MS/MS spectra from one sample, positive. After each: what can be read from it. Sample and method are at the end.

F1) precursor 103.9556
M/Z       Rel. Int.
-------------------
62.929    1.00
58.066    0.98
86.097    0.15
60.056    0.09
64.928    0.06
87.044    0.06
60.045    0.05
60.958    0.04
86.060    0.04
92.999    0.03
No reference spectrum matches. No confident formula. Retention time: 4.4 min.

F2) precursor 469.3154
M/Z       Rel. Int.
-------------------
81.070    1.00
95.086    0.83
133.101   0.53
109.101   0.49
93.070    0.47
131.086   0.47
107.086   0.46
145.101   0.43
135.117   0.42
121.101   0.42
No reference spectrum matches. Candidate ion formulas, none certain: C26H45O7+ (95% of fragment height). Under C26H45O7+: peaks explained: 145.101 C11H13+, 135.117 C10H15+, 133.101 C10H13+, 131.086 C10H11+, 121.101 C9H13+, 109.101 C8H13+, 107.086 C8H11+, 95.086 C7H11+, 93.070 C7H9+, 81.070 C6H9+. Retention time: 4.4 min.

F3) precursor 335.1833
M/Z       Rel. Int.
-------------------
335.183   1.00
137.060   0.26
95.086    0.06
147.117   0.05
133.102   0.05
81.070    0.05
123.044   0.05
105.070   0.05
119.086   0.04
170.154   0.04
Ion formula probably C17H28NaO5+. Confidence 0.62. Retention time: 4.4 min.
Peak formulas, by exact mass: 81.070 = C6H9+; 95.086 = C7H11+; 105.070 = C8H9+; 119.086 = C9H11+; 123.044 = C7H7O2+; 133.102 = C10H13+; 137.060 = C8H9O2+; 147.117 = C11H15+; 335.183 = C17H28NaO5+ (precursor)
Chance of each structure for C17H28O5 [M+Na]+: Arteether, CCOC1OC2OC3(C)CCC4C(C)CCC(C1C)C24OO3, p=0.16; other, p=0.84

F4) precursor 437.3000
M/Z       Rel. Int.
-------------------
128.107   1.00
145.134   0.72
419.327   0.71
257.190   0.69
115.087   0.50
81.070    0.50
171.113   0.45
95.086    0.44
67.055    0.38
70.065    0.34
Ion formula probably C24H41N2O5+. Confidence 0.77. Retention time: 4.4 min.
Peak formulas, by exact mass: 67.055 = C5H7+; 70.065 = C4H8N+; 81.070 = C6H9+; 95.086 = C7H11+; 115.087 = C5H11N2O+; 128.107 = C7H14NO+; 145.134 = C7H17N2O+; 171.113 = C8H15N2O2+; 257.190 = C18H25O+

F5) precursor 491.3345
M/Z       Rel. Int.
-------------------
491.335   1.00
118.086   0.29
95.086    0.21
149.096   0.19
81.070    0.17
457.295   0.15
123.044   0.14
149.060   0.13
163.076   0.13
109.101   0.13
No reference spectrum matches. No confident formula. Fragments with one fitting formula: 149.096 C10H13O+, 123.044 C7H7O2+, 118.086 C5H12NO2+, 109.101 C8H13+, 95.086 C7H11+, 81.070 C6H9+. Retention time: 4.4 min.

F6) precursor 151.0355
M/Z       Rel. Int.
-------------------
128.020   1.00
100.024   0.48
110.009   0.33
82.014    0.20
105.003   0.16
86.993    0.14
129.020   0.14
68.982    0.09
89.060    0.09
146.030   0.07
Reads as magnesium adduct ion (MgC5H7N2O2+). Confidence 0.79. Retention time: 4.4 min.

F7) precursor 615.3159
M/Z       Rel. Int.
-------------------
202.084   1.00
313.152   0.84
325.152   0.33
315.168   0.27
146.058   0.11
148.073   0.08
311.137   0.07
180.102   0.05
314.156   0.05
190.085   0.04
Likely Urobilinogen, CCC1=C(C)C(Cc2[nH]c(Cc3[nH]c(CC4NC(=O)C(C)=C4CC)c(C)c3CCC(=O)O)c(CCC(=O)O)c2C)NC1=O (C33H44N4O6, [M+Na]+). Class: Tetrapyrroles and derivatives. Confidence 0.72. Retention time: 4.4 min.
Peak formulas, by exact mass: 146.058 = C7H9NNaO+; 148.073 = C7H11NNaO+; 180.102 = C10H14NO2+; 202.084 = C10H13NNaO2+; 311.137 = C16H20N2NaO3+; 313.152 = C16H22N2NaO3+; 315.168 = C16H24N2NaO3+; 325.152 = C17H22N2NaO3+
Chance of each structure for C33H44N4O6 [M+Na]+: Urobilinogen, CCC1=C(C)C(Cc2[nH]c(Cc3[nH]c(CC4NC(=O)C(C)=C4CC)c(C)c3CCC(=O)O)c(CCC(=O)O)c2C)NC1=O, p=0.72; CCC1=C(C)C(Cc2[nH]c(Cc3[nH]c(CC4NC(=O)C(CC)=C4C)c(C)c3CCC(=O)O)c(CCC(=O)O)c2C)NC1=O, p=0.08; other, p=0.20

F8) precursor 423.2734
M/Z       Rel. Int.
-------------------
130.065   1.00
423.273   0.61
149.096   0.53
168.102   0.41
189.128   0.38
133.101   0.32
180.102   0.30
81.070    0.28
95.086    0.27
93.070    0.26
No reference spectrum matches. No confident formula. Fragments with one fitting formula: 149.096 C10H13O+, 133.101 C10H13+, 130.065 C9H8N+, 95.086 C7H11+, 93.070 C7H9+, 81.070 C6H9+. Commonly read as 130.065 (indole methylene), though other structures fit. Retention time: 4.4 min.

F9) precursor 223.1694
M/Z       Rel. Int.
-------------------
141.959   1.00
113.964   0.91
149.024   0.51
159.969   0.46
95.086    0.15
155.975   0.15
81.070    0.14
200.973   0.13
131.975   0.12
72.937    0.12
Ion formula probably C14H23O2+. A better scan would help confirm this. Much of the strong signal is not assigned to this ion. Retention time: 4.4 min.

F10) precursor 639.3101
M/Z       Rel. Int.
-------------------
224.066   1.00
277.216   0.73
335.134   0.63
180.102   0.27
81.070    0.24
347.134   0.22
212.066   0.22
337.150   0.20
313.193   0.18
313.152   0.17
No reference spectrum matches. No confident formula. Fragments with one fitting formula: 81.070 C6H9+. Retention time: 4.4 min.

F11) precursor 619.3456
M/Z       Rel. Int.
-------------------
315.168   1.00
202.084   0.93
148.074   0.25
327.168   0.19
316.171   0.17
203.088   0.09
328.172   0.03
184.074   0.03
Likely Stercobilinogen, CCC1C(=O)NC(Cc2[nH]c(Cc3[nH]c(CC4NC(=O)C(C)C4CC)c(C)c3CCC(=O)O)c(CCC(=O)O)c2C)C1C (C33H48N4O6, [M+Na]+). Confidence 0.77. Retention time: 4.5 min.
Peak formulas, by exact mass: 148.074 = C7H11NNaO+; 202.084 = C10H13NNaO2+; 315.168 = C16H24N2NaO3+; 327.168 = C17H24N2NaO3+
Chance of each structure for C33H48N4O6 [M+Na]+: Stercobilinogen, CCC1C(=O)NC(Cc2[nH]c(Cc3[nH]c(CC4NC(=O)C(C)C4CC)c(C)c3CCC(=O)O)c(CCC(=O)O)c2C)C1C, p=0.77; other, p=0.23

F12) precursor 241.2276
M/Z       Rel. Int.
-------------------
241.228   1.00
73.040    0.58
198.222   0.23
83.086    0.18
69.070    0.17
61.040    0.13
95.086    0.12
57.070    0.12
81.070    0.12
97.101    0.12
Likely formula C14H28N2O ([M+H]+, ion C14H29N2O+). Confidence 0.73. Retention time: 4.5 min.
Peak formulas, by exact mass: 57.070 = C4H9+; 69.070 = C5H9+; 73.040 = C2H5N2O+; 81.070 = C6H9+; 83.086 = C6H11+; 95.086 = C7H11+; 97.101 = C7H13+; 198.222 = C13H28N+ (HNCO lost); 241.228 = C14H29N2O+ (precursor)

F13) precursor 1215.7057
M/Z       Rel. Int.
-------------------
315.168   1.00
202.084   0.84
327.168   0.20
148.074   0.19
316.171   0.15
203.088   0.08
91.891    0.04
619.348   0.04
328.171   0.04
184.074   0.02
Ion formula probably C66H96N8NaO12+. Class: Tetrapyrroles and derivatives. Confidence 0.88. Retention time: 4.5 min.
Peak formulas, by exact mass: 148.074 = C7H11NNaO+
Chance of each structure for C33H48N4O6 [2M+Na]+: Stercobilinogen, CCC1C(=O)NC(Cc2[nH]c(Cc3[nH]c(CC4NC(=O)C(C)C4CC)c(C)c3CCC(=O)O)c(CCC(=O)O)c2C)C1C, p=0.30; other, p=0.70

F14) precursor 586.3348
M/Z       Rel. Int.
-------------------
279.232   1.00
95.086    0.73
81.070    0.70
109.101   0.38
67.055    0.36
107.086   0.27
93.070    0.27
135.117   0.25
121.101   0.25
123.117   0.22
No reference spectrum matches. Candidate ion formulas, none certain: C28H48N3O10+ (96% of fragment height). Fragments with one fitting formula: 135.117 C10H15+, 123.117 C9H15+, 121.101 C9H13+, 109.101 C8H13+, 107.086 C8H11+, 95.086 C7H11+, 93.070 C7H9+, 81.070 C6H9+, 67.055 C5H7+. Retention time: 4.5 min.

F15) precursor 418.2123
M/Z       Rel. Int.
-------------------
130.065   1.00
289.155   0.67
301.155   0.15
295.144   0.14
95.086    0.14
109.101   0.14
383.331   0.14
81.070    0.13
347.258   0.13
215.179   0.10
Likely formula C25H27N3O3 ([M+H]+, ion C25H28N3O3+). Confidence 0.81. Retention time: 4.5 min.
Peak formulas, by exact mass: 81.070 = C6H9+; 95.086 = C7H11+; 109.101 = C8H13+; 130.065 = C9H8N+; 215.179 = C16H23+; 289.155 = C16H21N2O3+; 295.144 = C18H19N2O2+; 301.155 = C17H21N2O3+

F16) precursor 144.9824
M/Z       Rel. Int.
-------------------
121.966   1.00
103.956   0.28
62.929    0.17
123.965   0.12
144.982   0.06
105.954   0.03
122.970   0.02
Reads as inorganic or metal-containing ion. Confidence 0.80. Retention time: 4.5 min.

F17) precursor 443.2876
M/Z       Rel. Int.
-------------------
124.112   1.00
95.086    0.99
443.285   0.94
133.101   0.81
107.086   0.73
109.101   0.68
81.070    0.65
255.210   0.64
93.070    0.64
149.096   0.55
Ion formula probably C24H40N2NaO4+. This ion alone may not settle the call. Confidence 0.76. Retention time: 4.6 min.
Peak formulas, by exact mass: 81.070 = C6H9+; 93.070 = C7H9+; 95.086 = C7H11+; 107.086 = C8H11+; 109.101 = C8H13+; 124.112 = C8H14N+; 133.101 = C10H13+; 149.096 = C10H13O+; 255.210 = C19H27+; 443.285 = C24H40N2NaO4+ (precursor)

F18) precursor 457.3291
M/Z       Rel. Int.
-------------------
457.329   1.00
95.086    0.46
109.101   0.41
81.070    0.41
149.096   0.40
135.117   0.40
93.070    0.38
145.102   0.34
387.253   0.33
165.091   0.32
Ion formula probably C27H46NaO4+. This ion alone may not settle the call. Confidence 0.76. Retention time: 4.6 min.
Peak formulas, by exact mass: 81.070 = C6H9+; 93.070 = C7H9+; 95.086 = C7H11+; 109.101 = C8H13+; 135.117 = C10H15+; 145.102 = C11H13+; 149.096 = C10H13O+; 165.091 = C10H13O2+; 457.329 = C27H46NaO4+ (precursor)

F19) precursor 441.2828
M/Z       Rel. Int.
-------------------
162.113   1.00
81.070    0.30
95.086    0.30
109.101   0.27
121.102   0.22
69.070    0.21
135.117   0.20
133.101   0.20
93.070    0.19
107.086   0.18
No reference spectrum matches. No confident formula. Fragments with one fitting formula: 162.113 C7H16NO3+, 135.117 C10H15+, 133.101 C10H13+, 121.102 C9H13+, 109.101 C8H13+, 107.086 C8H11+, 95.086 C7H11+, 93.070 C7H9+, 81.070 C6H9+, 69.070 C5H9+. Retention time: 4.6 min.

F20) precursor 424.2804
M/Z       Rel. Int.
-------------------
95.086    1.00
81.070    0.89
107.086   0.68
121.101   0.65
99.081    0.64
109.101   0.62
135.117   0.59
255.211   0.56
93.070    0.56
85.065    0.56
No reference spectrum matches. Candidate ion formulas, none certain: C22H38N3O5+ (86% of fragment height). Fragments with one fitting formula: 135.117 C10H15+, 121.101 C9H13+, 109.101 C8H13+, 107.086 C8H11+, 99.081 C6H11O+, 95.086 C7H11+, 93.070 C7H9+, 85.065 C5H9O+, 81.070 C6H9+. Retention time: 4.6 min.

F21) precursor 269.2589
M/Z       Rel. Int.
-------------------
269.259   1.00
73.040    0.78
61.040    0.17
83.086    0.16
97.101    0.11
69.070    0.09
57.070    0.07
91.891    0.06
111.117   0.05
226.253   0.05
Likely formula C16H32N2O ([M+H]+, ion C16H33N2O+). Confidence 0.80. Retention time: 4.7 min.
Peak formulas, by exact mass: 57.070 = C4H9+; 69.070 = C5H9+; 73.040 = C2H5N2O+; 83.086 = C6H11+; 97.101 = C7H13+; 111.117 = C8H15+; 226.253 = C15H32N+ (HNCO lost); 269.259 = C16H33N2O+ (precursor)

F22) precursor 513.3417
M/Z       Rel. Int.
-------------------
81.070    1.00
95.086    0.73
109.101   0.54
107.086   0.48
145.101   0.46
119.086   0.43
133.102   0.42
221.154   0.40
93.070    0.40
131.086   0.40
Ion formula probably C28H49O8+. This ion alone may not settle the call. Confidence 0.59. Retention time: 4.7 min.
Peak formulas, by exact mass: 81.070 = C6H9+; 93.070 = C7H9+; 95.086 = C7H11+; 107.086 = C8H11+; 109.101 = C8H13+; 119.086 = C9H11+; 131.086 = C10H11+; 133.102 = C10H13+; 145.101 = C11H13+; 221.154 = C14H21O2+

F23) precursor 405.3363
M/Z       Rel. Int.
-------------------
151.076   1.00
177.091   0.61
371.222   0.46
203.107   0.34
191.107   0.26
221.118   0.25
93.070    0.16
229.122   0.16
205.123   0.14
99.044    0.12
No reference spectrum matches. No confident formula. Fragments with one fitting formula: 99.044 C5H7O2+, 93.070 C7H9+. Retention time: 4.7 min.

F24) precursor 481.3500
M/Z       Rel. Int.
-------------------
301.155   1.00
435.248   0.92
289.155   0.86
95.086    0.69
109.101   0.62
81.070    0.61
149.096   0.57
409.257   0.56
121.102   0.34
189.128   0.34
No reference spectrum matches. No confident formula. Fragments with one fitting formula: 149.096 C10H13O+, 121.102 C9H13+, 109.101 C8H13+, 95.086 C7H11+, 81.070 C6H9+. Retention time: 4.7 min.

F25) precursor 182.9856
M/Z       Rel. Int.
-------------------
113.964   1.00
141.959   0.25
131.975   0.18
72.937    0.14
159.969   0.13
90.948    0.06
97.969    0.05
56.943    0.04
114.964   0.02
Reads as inorganic or metal-containing ion. Confidence 0.80. Retention time: 4.7 min.

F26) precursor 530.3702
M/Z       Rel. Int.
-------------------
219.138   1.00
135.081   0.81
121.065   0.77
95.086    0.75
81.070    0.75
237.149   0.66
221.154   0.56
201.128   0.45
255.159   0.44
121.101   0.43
Ion formula probably C28H52NO8+. This ion alone may not settle the call. Confidence 0.62. Retention time: 4.7 min.
Peak formulas, by exact mass: 81.070 = C6H9+; 95.086 = C7H11+; 121.065 = C8H9O+; 121.101 = C9H13+; 135.081 = C9H11O+; 201.128 = C14H17O+; 219.138 = C14H19O2+; 221.154 = C14H21O2+; 237.149 = C14H21O3+; 255.159 = C14H23O4+

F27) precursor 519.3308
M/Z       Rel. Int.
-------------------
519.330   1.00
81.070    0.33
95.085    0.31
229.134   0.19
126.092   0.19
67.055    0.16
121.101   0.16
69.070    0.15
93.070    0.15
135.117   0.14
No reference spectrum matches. No confident formula. Fragments with one fitting formula: 135.117 C10H15+, 126.092 C7H12NO+, 121.101 C9H13+, 95.085 C7H11+, 93.070 C7H9+, 81.070 C6H9+, 69.070 C5H9+, 67.055 C5H7+. Retention time: 4.7 min.

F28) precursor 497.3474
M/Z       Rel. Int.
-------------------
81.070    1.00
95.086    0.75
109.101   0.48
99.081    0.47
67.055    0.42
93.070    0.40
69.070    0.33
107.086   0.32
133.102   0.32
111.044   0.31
Likely formula C28H48O7 ([M+H]+, ion C28H49O7+). A better scan would help confirm this. Confidence 0.73. Retention time: 4.8 min.
Peak formulas, by exact mass: 67.055 = C5H7+; 69.070 = C5H9+; 81.070 = C6H9+; 93.070 = C7H9+; 95.086 = C7H11+; 99.081 = C6H11O+; 107.086 = C8H11+; 109.101 = C8H13+; 111.044 = C6H7O2+; 133.102 = C10H13+

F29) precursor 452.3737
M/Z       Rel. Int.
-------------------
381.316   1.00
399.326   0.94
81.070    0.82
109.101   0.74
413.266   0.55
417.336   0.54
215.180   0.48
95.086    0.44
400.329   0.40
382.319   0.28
Likely formula C27H46O4 ([M+NH4]+, ion C27H50NO4+). Class: Steroids and steroid derivatives. Confidence 0.95. Retention time: 4.8 min.
Peak formulas, by exact mass: 81.070 = C6H9+; 95.086 = C7H11+; 109.101 = C8H13+; 215.180 = C16H23+; 381.316 = C27H41O+ (H9NO3 lost); 399.326 = C27H43O2+ (2 H2O + NH3 lost); 417.336 = C27H45O3+ (H2O + NH3 lost)
Chance of each structure for C27H46O4 [M+NH4]+: 3alpha,7alpha,12alpha-trihydroxy-5beta-cholestan-26-al, CC(C=O)CCCC(C)C1CCC2C3C(O)CC4CC(O)CCC4(C)C3CC(O)C12C, p=0.12; 5-Cholestene-3beta,7alpha,12alpha,25-tetrol, CC(CCCC(C)(C)O)C1CCC2C3C(O)C=C4CC(O)CCC4(C)C3CC(O)C12C, p=0.04; CC(CCC(O)C(C)(C)O)C1CCC2C3C(O)CC4CC(=O)CCC4(C)C3CCC12C, p=0.03; other, p=0.81

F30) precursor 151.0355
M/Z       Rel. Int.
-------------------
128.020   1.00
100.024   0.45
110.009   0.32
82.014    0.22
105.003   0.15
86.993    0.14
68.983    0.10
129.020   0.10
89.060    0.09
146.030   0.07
Reads as magnesium adduct ion (MgC5H7N2O2+). Confidence 0.79. Retention time: 4.8 min.

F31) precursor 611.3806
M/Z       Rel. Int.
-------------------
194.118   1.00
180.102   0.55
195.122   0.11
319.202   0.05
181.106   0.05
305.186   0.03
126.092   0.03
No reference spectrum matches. Candidate ion formulas, none certain: C34H51N4O6+ (100% of fragment height). Retention time: 4.8 min.

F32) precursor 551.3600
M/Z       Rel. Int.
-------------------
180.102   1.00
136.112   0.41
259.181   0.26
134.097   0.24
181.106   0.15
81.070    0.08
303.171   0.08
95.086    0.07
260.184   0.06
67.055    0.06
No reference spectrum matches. Candidate ion formulas, none certain: C32H47N4O4+ (93% of fragment height). Fragments with one fitting formula: 136.112 C9H14N+, 134.097 C9H12N+, 95.086 C7H11+, 81.070 C6H9+, 67.055 C5H7+. Retention time: 4.8 min.

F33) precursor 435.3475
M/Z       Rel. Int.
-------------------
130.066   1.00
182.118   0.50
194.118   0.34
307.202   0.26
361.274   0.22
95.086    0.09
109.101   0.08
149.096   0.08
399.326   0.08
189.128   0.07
Ion formula probably C27H47O4+. This ion alone may not settle the call. Much of the strong signal is not assigned to this ion. Retention time: 4.8 min.

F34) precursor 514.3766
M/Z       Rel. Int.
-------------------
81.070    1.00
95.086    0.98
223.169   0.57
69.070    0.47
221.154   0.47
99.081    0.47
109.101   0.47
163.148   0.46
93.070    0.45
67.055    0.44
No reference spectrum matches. No confident formula. Fragments with one fitting formula: 163.148 C12H19+, 109.101 C8H13+, 99.081 C6H11O+, 95.086 C7H11+, 93.070 C7H9+, 81.070 C6H9+, 69.070 C5H9+, 67.055 C5H7+. Retention time: 4.8 min.

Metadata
Sample origin: Homo sapiens
MS platform: Q Exactive
Study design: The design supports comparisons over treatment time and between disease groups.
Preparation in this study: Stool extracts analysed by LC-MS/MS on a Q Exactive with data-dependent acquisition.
Sample metadata: time: week 14; clinical group: ulcerative colitis; material: feces
Title: Untargeted Metabolomics Samples UCSD
